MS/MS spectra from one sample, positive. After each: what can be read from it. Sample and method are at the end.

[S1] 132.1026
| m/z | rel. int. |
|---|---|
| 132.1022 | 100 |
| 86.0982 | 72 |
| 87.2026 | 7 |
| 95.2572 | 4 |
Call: Composition C6H14NO2+; not identified further. A better scan would help confirm this. Retention 264 s.

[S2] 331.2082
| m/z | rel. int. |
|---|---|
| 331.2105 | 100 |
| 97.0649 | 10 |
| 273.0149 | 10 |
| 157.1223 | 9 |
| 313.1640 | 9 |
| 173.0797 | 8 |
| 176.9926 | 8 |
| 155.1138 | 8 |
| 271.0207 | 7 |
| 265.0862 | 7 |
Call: Composition C15H32NaO6+; not identified further. Another ion of the same compound would help confirm this. Retention 207 s.

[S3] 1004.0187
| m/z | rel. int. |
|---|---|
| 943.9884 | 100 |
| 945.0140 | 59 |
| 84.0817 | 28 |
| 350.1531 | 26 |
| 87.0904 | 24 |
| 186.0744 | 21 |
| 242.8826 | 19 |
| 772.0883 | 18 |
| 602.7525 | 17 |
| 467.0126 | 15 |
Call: By mass alone: 87.0904 C4H11N2+, 84.0817 C5H10N+. Retention 213 s.

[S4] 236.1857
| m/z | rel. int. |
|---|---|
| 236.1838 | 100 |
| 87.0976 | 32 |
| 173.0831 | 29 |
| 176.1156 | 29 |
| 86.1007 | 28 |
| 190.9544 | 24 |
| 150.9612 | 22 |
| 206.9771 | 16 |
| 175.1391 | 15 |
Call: Ion formula probably C14H23N2O+. The selected precursor is its M+1 isotope peak. Retention 260 s.

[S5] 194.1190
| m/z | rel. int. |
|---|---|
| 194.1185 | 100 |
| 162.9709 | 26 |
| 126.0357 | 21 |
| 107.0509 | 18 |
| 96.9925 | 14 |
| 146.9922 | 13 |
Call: Ion formula probably C11H16NO2+. A better scan would help confirm this. Retention 109 s.

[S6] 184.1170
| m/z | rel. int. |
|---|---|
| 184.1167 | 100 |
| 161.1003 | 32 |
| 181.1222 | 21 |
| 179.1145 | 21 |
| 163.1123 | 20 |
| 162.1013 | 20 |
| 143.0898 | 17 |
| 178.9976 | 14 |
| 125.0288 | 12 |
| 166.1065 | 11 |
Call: Losses from the precursor: H2O to 166.1065. Retention 206 s.

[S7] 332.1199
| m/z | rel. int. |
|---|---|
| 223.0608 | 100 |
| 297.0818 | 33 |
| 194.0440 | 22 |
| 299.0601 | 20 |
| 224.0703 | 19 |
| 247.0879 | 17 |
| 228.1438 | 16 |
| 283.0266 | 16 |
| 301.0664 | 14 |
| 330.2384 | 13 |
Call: Ion formula probably C15H15N7NaO+. A better scan would help confirm this. Retention 332 s.
Annotated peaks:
- 194.0440 = C8H5N5Na+
- 223.0608 = C12H7N4O+
- 224.0703 = C12H8N4O+•
Possible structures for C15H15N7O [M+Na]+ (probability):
- Sapanisertib, CC(C)n1nc(-c2ccc3oc(N)nc3c2)c2c(N)ncnc21 (0.21)
- something else (0.79)

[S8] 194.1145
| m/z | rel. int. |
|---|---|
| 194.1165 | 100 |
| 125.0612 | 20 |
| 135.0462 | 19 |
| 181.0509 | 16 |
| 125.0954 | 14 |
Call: Ion formula probably C9H17NNaO2+. Another ion of the same compound would help confirm this. Retention 273 s.

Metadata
MS platform: maXis
Run type: blank
Dataset: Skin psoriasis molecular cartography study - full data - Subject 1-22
Tags: Skin, Psoriasis
